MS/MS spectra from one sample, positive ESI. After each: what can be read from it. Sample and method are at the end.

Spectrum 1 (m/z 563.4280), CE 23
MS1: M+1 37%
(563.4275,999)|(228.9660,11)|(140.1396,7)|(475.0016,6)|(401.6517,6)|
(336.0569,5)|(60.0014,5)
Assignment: Best ion formula, uncertain: C32H60NaO6+. This ion alone may not settle the call. tR 11.6 min.

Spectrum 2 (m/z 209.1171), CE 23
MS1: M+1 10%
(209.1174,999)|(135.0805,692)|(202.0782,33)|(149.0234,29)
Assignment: Ion C12H17O3+, likely [M+H]+ of C12H16O3; structure open. Estimated probability 0.80. tR 11.6 min.
Annotated peaks: 135.0805 = C9H11O+ (C3H6O2 lost); 209.1174 = C12H17O3+ (precursor)

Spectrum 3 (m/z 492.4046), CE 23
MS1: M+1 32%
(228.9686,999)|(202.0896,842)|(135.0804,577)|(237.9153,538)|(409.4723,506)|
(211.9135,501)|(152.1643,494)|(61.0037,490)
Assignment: Best ion formula, uncertain: C30H54NO4+. A better scan would help confirm this. Much of the strong signal is not assigned to this ion. tR 11.7 min.

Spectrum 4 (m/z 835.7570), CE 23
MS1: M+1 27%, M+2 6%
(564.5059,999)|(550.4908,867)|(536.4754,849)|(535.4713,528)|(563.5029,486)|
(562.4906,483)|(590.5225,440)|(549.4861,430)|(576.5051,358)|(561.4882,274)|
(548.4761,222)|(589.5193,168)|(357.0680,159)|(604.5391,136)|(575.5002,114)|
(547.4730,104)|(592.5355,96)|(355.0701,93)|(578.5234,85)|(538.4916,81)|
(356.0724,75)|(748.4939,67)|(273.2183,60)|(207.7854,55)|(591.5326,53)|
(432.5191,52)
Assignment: Ion formula C52H100NO6+; adduct and structure open. The selected precursor is its M+1 isotope peak. tR 11.7 min.

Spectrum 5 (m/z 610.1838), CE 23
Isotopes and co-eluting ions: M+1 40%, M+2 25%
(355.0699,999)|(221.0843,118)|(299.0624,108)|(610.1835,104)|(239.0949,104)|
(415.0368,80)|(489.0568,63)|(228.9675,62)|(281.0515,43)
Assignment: Reads as siloxane background ion. Estimated probability 0.95. tR 11.7 min.

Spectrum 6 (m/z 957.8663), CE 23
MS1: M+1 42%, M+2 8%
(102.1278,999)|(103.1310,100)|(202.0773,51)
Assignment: Ion formula C61H114NO6+; adduct and structure open. Class: Glycerolipids. The selected precursor is its M+1 isotope peak. Estimated probability 0.94. tR 11.6 min.

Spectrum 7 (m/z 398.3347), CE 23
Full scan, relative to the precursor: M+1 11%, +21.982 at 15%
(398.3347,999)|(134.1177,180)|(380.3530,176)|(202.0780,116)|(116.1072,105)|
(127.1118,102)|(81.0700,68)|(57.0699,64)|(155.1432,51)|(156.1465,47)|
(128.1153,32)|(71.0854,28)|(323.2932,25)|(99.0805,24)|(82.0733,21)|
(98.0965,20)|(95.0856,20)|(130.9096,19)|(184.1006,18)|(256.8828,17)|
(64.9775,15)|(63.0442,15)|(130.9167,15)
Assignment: Ion formula C24H45O4+; adduct and structure open. The selected precursor is its M+1 isotope peak. tR 11.6 min.

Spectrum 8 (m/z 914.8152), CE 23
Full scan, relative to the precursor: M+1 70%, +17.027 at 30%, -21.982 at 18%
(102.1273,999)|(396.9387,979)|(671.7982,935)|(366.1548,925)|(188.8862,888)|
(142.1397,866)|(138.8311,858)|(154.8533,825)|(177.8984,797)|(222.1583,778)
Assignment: Best ion formula, uncertain: C58H108NO6+. tR 11.7 min.

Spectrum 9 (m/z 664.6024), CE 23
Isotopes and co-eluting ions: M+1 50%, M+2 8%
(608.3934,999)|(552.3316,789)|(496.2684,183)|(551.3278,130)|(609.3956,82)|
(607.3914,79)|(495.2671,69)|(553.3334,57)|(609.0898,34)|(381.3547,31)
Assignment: Ion formula C45H78NO2+; adduct and structure open. This ion alone may not settle the call. Much of the strong signal is not assigned to this ion. tR 11.6 min.

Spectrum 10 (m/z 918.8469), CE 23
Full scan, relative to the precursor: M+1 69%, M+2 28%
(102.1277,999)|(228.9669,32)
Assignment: Best ion formula, uncertain: C58H112NO6+. Class: Glycerolipids. Estimated probability 0.64. tR 11.7 min.

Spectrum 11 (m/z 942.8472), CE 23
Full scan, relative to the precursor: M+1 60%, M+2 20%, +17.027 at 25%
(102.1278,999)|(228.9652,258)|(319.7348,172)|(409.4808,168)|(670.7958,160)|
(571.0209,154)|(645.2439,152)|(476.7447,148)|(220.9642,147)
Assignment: Best ion formula, uncertain: C60H112NO6+. tR 11.6 min.

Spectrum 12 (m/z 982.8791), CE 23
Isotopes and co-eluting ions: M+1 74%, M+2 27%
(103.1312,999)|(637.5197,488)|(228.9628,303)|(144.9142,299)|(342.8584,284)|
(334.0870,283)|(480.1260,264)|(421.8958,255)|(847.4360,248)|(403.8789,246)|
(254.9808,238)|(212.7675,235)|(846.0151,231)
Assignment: Best ion formula, uncertain: C63H116NO6+. Much of the strong signal is not assigned to this ion. tR 11.7 min.

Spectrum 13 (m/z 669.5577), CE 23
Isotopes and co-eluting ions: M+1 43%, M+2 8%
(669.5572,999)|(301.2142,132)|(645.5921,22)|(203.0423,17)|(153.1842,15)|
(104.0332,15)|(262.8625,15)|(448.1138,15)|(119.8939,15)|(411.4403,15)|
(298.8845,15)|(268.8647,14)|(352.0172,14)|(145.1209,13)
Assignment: Ion formula C45H74NaO2+; adduct and structure open. A better scan would help confirm this. tR 11.7 min.

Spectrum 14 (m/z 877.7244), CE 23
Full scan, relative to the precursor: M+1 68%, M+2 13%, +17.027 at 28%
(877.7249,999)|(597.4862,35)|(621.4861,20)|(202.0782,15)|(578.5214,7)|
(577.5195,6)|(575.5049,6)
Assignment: Best ion formula, uncertain: C55H98NaO6+. tR 11.6 min.
Annotated peaks: 202.0782 = C16H10+•; 575.5049 = C37H67O4+; 577.5195 = C37H69O4+; 621.4861 = C39H66NaO4+; 877.7249 = C55H98NaO6+ (precursor)

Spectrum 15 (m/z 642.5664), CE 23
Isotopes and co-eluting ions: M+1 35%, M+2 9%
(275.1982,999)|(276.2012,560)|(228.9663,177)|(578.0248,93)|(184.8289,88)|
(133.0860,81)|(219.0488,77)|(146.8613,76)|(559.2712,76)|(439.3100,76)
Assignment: Ion formula C38H76NO6+; adduct and structure open. A better scan would help confirm this. tR 11.6 min.

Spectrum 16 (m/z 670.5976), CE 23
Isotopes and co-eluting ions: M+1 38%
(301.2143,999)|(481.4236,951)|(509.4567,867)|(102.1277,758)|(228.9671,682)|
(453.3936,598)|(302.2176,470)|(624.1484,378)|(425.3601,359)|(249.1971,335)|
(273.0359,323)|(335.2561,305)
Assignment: Ion formula C40H80NO6+; adduct and structure open. A better scan would help confirm this. tR 11.6 min.

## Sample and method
Organism: Homo sapiens
MS platform: Thermo Orbitrap Exploris 240
Strain: HFF-hTERT fibroblasts
Material: cultured fibroblast cells
Treatment: HCMV infection (TB40/E-GFP)
Time: 48 hours post infection
Run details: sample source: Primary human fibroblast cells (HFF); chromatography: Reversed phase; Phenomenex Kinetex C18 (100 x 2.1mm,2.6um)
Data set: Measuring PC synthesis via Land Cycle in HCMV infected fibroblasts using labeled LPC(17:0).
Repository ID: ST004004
